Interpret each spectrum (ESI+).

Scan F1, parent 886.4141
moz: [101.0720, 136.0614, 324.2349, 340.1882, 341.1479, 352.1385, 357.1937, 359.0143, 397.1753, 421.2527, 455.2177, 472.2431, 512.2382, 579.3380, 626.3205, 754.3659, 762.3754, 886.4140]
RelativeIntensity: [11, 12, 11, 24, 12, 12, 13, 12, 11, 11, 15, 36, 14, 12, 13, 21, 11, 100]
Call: Mass differences fit C5H8O4 to 754.3659. By mass alone: 101.0720 C4H9N2O+. Formula: undetermined. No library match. Elutes at 3.2 min.

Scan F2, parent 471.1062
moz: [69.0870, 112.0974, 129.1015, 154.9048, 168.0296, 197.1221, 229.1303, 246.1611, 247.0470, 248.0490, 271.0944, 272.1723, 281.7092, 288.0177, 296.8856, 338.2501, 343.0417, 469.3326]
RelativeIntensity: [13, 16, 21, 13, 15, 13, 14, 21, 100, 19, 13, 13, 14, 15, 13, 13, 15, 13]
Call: Ion formula probably C26H16N4NaO4+. This ion alone may not settle the call. Elutes at 4.2 min.

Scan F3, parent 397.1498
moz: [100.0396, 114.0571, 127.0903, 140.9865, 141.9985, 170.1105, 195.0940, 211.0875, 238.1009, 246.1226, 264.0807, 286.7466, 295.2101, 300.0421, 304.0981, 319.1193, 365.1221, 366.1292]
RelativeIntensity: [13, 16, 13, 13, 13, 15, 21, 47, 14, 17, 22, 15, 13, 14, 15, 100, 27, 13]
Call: Mass differences fit CH4O to 365.1221. By mass alone: 100.0396 C4H6NO2+. Formula: undetermined. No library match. Elutes at 4.3 min.

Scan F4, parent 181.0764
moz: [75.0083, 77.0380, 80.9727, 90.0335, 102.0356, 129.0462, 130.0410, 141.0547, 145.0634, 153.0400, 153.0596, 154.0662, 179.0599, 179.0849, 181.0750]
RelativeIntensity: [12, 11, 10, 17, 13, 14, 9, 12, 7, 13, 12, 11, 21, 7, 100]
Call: The ion is C12H9N2+. Elutes at 4.9 min.

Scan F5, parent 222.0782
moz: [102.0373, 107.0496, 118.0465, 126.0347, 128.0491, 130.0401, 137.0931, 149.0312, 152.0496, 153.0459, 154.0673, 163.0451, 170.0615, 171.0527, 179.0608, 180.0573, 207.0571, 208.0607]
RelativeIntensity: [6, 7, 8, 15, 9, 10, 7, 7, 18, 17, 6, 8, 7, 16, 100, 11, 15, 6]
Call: By mass alone: 128.0491 C9H6N+, 107.0496 C7H7O+. Ranked ion formulas (unconfirmed): C11H13ClN3+ (52% of fragment height). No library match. Elutes at 5.0 min.

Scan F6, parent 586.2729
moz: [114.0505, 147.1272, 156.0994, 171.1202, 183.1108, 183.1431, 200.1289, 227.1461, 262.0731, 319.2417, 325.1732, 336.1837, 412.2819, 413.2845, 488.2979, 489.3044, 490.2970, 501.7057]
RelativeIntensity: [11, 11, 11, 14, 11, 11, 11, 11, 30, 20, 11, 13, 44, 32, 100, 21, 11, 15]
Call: Mass differences fit H3PO4 to 488.2979. Formula: undetermined. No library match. Elutes at 5.1 min.

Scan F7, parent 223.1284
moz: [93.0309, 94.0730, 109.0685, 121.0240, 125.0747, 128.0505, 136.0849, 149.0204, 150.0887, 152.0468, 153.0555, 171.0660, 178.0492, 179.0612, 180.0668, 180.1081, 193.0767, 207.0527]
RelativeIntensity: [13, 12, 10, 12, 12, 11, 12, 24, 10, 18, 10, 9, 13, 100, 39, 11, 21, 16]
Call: Formula: undetermined. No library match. Elutes at 5.2 min.

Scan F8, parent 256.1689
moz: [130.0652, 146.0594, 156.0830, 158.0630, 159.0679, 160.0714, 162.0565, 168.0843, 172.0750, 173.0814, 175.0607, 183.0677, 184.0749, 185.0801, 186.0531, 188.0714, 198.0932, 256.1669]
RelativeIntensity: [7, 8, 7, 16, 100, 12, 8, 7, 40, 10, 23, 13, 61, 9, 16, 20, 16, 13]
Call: Ranked ion formulas (unconfirmed): C17H22NO+ (45% of fragment height). The first would be C17H21NO as [M+H]+. Under C17H22NO+: assigned ions: 184.0749 C12H10NO+, 172.0750 C11H10NO+, 146.0594 C9H8NO+, 130.0652 C9H8N+. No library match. Elutes at 5.2 min.

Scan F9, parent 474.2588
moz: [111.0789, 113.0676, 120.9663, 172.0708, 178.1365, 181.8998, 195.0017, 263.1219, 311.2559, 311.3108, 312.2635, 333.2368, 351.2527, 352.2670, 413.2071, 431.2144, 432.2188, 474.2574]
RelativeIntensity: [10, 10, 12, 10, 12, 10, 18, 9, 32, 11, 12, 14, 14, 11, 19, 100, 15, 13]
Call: Tentatively the lipid LPE 16:1 (C21H42NO7P, [M+Na]+). Elutes at 6.3 min.
Annotated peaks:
474.2574: C21H42NNaO7P+ precursor
431.2144: C19H37NaO7P+ (loss of C2H5N)
413.2071: C19H35NaO6P+ (loss of C2H7NO)
333.2368: C19H34NaO3+
195.0017: C3H9NaO6P+
111.0789: C5H12NaO+

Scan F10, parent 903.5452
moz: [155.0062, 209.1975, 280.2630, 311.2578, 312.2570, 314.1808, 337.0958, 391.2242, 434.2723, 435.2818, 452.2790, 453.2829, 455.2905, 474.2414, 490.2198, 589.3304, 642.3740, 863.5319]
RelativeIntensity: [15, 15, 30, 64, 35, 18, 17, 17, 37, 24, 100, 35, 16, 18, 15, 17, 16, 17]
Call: Tentatively the lipid LPE 16:1 (C21H42NO7P, [2M+H]+). This ion alone may not settle the call. Elutes at 6.3 min.
Annotated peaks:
642.3740: C26H62NO12P2+
311.2578: C19H35O3+
280.2630: C18H34NO+

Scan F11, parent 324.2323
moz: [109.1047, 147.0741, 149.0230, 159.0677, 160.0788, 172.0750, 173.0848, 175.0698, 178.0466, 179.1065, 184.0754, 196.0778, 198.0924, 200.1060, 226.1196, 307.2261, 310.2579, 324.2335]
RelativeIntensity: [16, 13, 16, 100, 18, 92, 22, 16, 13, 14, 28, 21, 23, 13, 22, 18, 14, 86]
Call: The ion is C22H30NO+. Elutes at 6.6 min.

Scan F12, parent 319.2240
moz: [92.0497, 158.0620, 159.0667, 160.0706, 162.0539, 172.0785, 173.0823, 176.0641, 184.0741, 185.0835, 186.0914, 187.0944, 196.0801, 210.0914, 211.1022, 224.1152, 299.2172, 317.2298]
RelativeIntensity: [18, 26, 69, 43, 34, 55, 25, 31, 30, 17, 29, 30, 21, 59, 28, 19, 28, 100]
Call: Mass differences fit HF to 299.2172. By mass alone: 92.0497 C6H6N+. Formula: undetermined. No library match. Elutes at 6.9 min.

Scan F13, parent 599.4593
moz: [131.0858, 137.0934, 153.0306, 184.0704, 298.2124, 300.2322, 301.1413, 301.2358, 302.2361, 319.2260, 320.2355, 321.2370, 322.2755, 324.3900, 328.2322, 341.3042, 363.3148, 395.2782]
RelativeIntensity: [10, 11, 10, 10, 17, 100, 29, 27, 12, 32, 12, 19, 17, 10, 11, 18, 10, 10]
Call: Possibly a dimer of the ion at 300.2322. By mass alone: 131.0858 C10H11+. Formula: undetermined. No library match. Elutes at 7.1 min.

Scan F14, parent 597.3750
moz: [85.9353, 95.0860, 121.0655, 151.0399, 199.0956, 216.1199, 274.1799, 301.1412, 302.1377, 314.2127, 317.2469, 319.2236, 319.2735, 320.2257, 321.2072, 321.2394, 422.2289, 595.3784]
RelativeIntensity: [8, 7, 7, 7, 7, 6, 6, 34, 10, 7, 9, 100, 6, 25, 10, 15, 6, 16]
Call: By mass alone: 121.0655 C8H9O+, 95.0860 C7H11+. Formula: undetermined. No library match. Elutes at 7.4 min.

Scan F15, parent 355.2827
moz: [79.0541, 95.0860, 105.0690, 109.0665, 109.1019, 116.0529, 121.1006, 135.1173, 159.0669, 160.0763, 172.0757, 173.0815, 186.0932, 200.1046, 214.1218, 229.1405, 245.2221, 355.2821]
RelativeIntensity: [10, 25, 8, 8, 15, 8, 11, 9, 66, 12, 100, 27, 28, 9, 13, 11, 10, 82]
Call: Ion formula probably C24H36NO+. The selected precursor is its M+1 isotope peak. Elutes at 7.9 min.

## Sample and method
Source: Pseudomonas aeruginosa
MS platform: maXis
Treatment: no bicarbonate (control)
Strain: PACF08
Project: Bicarbonate and Pseudomonas 3D
Keywords: 3D Microbial culture
MassIVE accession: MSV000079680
